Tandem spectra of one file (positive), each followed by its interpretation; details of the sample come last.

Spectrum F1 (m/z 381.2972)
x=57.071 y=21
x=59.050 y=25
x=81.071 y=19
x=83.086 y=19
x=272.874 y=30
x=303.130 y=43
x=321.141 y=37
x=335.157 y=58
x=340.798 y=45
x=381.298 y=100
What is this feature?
Ion formula C21H42NaO4+; adduct and structure open. A better scan would help confirm this. Retention 2101 s.

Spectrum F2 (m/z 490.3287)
x=81.070 y=10 [C6H9+]
x=95.086 y=10 [C7H11+]
x=155.010 y=9
x=318.315 y=100 [C22H40N+ (C3H9O6P lost)]
x=319.318 y=13
x=336.326 y=72
x=338.802 y=14
x=364.779 y=11
x=416.291 y=15
x=472.320 y=21 [C25H47NO5P+ (H2O lost)]
What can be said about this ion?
A weak lead: LPE O-20:3, C25H48NO6P, [M+H]+. Retention 2102 s.

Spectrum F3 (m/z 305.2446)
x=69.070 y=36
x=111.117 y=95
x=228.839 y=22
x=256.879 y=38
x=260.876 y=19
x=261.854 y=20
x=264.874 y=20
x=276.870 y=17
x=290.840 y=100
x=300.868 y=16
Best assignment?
Low-mass fragments fit 111.117 C8H15+, 69.070 C5H9+. Retention 2102 s.

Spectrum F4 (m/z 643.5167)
x=59.050 y=5 [C3H7O+]
x=67.055 y=6 [C5H7+]
x=81.070 y=7 [C6H9+]
x=95.086 y=7 [C7H11+]
x=109.101 y=6 [C8H13+]
x=262.253 y=58
x=280.263 y=22
x=500.482 y=100 [C34H62NO+ (C2H10NO4P lost)]
x=501.485 y=14
x=518.493 y=28 [C34H64NO2+ (C2H8NO3P lost)]
Best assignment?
Tentatively CCCCCCCCCC=CCCC=CC(O)C(COP(=O)(O)CCN)NC(=O)CCCCCCCCCCCCCCC or a related isomer (C36H71N2O5P, [M+H]+). Class: Sphingolipids. Retention 2102 s.
Structure candidates for C36H71N2O5P [M+H]+, most likely first: 0.38 CCCCCCCCCC=CCCC=CC(O)C(COP(=O)(O)CCN)NC(=O)CCCCCCCCCCCCCCC; 0.62 not listed

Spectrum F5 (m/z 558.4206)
x=57.034 y=10 [C3H5O+]
x=59.050 y=100 [C3H7O+]
x=89.060 y=3
x=99.081 y=3
x=101.097 y=3
x=104.107 y=2
x=115.075 y=4
x=117.091 y=40 [C6H13O2+]
x=175.134 y=3
x=345.175 y=2
What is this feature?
[M+NH4]+ of C27H56O10; best candidate, uncertain: PPG (9), CC(O)COC(C)COC(C)COC(C)COC(C)COC(C)COC(C)COC(C)COC(C)CO. Class: Organooxygen compounds. Retention 2103 s.
Structure candidates for C27H56O10 [M+NH4]+, most likely first: 0.58 PPG (9), CC(O)COC(C)COC(C)COC(C)COC(C)COC(C)COC(C)COC(C)COC(C)CO; 0.42 not listed

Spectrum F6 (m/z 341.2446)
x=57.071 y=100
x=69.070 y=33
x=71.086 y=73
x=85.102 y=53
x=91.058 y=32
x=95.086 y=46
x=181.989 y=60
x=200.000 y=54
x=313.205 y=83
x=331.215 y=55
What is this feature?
Low-mass fragments fit 95.086 C7H11+, 85.102 C6H13+, 71.086 C5H11+, 69.070 C5H9+. Retention 2103 s.

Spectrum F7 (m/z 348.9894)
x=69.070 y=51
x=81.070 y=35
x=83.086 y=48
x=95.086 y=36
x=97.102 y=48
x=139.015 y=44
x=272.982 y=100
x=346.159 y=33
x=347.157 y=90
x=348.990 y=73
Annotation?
Ion C9H18Cl3NaO4P+, likely [M+Na]+ of C9H18Cl3O4P; structure open. Retention 2103 s.

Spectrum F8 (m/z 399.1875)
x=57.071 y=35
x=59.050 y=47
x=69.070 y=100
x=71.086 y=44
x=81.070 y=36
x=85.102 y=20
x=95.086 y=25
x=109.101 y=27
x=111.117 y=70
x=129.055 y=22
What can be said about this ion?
Formula candidates: C17H27N4O7+ (score 0.23, explains 88%). Low-mass fragments fit 129.055 C6H9O3+, 111.117 C8H15+, 109.101 C8H13+, 95.086 C7H11+, 85.102 C6H13+, 81.070 C6H9+, 71.086 C5H11+, 69.070 C5H9+, 59.050 C3H7O+, 57.071 C4H9+. Retention 2104 s.

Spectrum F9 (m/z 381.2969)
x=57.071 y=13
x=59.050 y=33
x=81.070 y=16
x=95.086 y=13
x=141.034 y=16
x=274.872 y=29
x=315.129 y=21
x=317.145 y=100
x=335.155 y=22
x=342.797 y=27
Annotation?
Ion formula C21H42NaO4+; adduct and structure open. A better scan would help confirm this. Much of the strong signal is not assigned to this ion. Retention 2105 s.

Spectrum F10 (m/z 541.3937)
x=57.034 y=4 [C3H5O+]
x=57.070 y=3
x=59.050 y=100 [C3H7O+]
x=89.060 y=13 [C4H9O2+]
x=90.977 y=4
x=101.060 y=21 [C5H9O2+]
x=117.091 y=24 [C6H13O2+]
x=133.086 y=8 [C6H13O3+]
x=137.000 y=3
x=274.953 y=3
Which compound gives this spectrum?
[M+H]+ of C27H56O10; best candidate, uncertain: PPG (9), CC(O)COC(C)COC(C)COC(C)COC(C)COC(C)COC(C)COC(C)COC(C)CO. Class: Organooxygen compounds. Retention 2106 s.
Structure candidates for C27H56O10 [M+H]+, most likely first: 0.62 PPG (9), CC(O)COC(C)COC(C)COC(C)COC(C)COC(C)COC(C)COC(C)COC(C)CO; 0.38 not listed

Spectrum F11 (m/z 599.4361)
x=57.034 y=5 [C3H5O+]
x=59.050 y=100 [C3H7O+]
x=81.071 y=3
x=89.060 y=11 [C4H9O2+]
x=90.977 y=4
x=101.060 y=21 [C5H9O2+]
x=115.075 y=3
x=117.091 y=21 [C6H13O2+]
x=496.824 y=3
x=528.669 y=3
Annotation?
Tentatively CC(O)COC(C)COC(C)COC(C)COC(C)COCC(C)OCC(C)OCC(C)OCC(C)OCC(C)O or a related isomer (C30H62O11, [M+H]+). Class: Organooxygen compounds. Retention 2106 s.
Structure candidates for C30H62O11 [M+H]+, most likely first: 0.30 PPG (10), CC(O)COC(C)COC(C)COC(C)COC(C)COC(C)COC(C)COC(C)COC(C)COC(C)CO; 0.13 CC(O)COC(C)COC(C)COC(C)COC(C)COCC(C)OCC(C)OCC(C)OCC(C)OCC(C)O; 0.57 not listed

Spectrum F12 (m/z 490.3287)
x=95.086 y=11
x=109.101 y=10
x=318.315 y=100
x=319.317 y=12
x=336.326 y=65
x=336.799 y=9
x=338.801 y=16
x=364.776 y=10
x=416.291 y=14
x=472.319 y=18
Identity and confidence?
Ion formula C25H49NO6P+; adduct and structure open. Retention 2107 s.

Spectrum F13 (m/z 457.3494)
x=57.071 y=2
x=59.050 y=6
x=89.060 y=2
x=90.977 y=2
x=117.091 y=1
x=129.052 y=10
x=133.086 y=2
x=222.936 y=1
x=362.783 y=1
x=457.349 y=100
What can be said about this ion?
Low-mass fragments fit 117.091 C6H13O2+, 89.060 C4H9O2+, 59.050 C3H7O+, 57.071 C4H9+. Often a marker: 89.060 (polyethylene glycol unit); isomers are possible. Retention 2107 s.

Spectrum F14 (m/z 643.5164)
x=59.050 y=5 [C3H7O+]
x=67.055 y=6 [C5H7+]
x=81.070 y=8 [C6H9+]
x=83.086 y=6 [C6H11+]
x=95.086 y=8 [C7H11+]
x=262.253 y=58
x=280.263 y=16
x=500.482 y=100 [C34H62NO+ (C2H10NO4P lost)]
x=501.486 y=13
x=518.493 y=26 [C34H64NO2+ (C2H8NO3P lost)]
Best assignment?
Tentatively CCCCCCCCCC=CCCC=CC(O)C(COP(=O)(O)CCN)NC(=O)CCCCCCCCCCCCCCC or a related isomer (C36H71N2O5P, [M+H]+). Class: Sphingolipids. Retention 2108 s.
Structure candidates for C36H71N2O5P [M+H]+, most likely first: 0.38 CCCCCCCCCC=CCCC=CC(O)C(COP(=O)(O)CCN)NC(=O)CCCCCCCCCCCCCCC; 0.62 not listed

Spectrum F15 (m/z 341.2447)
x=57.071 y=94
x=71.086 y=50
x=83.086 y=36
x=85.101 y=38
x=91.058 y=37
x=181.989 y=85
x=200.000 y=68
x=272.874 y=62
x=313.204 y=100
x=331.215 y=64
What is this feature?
Low-mass fragments fit 85.101 C6H13+, 83.086 C6H11+, 71.086 C5H11+, 57.071 C4H9+. Retention 2109 s.

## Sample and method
Sample origin: Bathymodiolus childressi
Mass spectrometer: Q Exactive
Preparation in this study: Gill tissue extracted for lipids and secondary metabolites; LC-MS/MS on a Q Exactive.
Material: gill tissue
Title: Bathymodiolus comp
Keywords: metabolomics
